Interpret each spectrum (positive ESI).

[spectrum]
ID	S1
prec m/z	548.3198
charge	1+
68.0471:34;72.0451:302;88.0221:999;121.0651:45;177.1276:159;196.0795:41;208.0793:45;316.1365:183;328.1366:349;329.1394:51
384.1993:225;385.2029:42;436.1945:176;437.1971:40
Tentative composition C34H46NO3S+. tR 7.0 min.
Assigned peaks: 72.0451 C3H6NO+; 88.0221 C3H6NS+; 121.0651 C8H9O+; 177.1276 C12H17O+; 196.0795 C10H14NOS+; 208.0793 C11H14NOS+; 316.1365 C18H22NO2S+; 328.1366 C19H22NO2S+; 384.1993 C23H30NO2S+ (C11H16O lost); 436.1945 C26H30NO3S+ (C8H16 lost)

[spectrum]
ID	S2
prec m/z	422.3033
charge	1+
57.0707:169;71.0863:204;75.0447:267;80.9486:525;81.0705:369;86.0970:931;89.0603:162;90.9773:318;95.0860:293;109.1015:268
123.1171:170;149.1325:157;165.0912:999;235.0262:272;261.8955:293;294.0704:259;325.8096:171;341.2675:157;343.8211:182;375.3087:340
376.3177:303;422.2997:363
Tentative composition C23H45KNO3+. Another ion of the same compound would help confirm this. tR 7.1 min.
Assigned peaks: 57.0707 C4H9+; 71.0863 C5H11+; 75.0447 C3H7O2+; 81.0705 C6H9+; 86.0970 C5H12N+; 95.0860 C7H11+; 109.1015 C8H13+; 123.1171 C9H15+; 149.1325 C11H17+; 165.0912 C10H13O2+; 422.2997 C23H45KNO3+ precursor

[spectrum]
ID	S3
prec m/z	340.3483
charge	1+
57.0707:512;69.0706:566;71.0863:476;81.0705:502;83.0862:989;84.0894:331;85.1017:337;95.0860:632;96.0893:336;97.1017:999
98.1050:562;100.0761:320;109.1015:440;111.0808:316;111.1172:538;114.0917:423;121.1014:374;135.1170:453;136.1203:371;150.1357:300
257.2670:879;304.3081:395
By mass alone: 135.1170 C10H15+, 121.1014 C9H13+, 114.0917 C6H12NO+, 111.1172 C8H15+, 111.0808 C7H11O+, 109.1015 C8H13+, 100.0761 C5H10NO+, 97.1017 C7H13+, 95.0860 C7H11+, 85.1017 C6H13+, 83.0862 C6H11+, 81.0705 C6H9+, 71.0863 C5H11+, 69.0706 C5H9+. tR 7.1 min.

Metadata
Species: Mus musculus
Acquired on: Q Exactive Plus
Dose: 0
Material: cells
Strain: Neuro-2a
Treatment: untreated control
Study: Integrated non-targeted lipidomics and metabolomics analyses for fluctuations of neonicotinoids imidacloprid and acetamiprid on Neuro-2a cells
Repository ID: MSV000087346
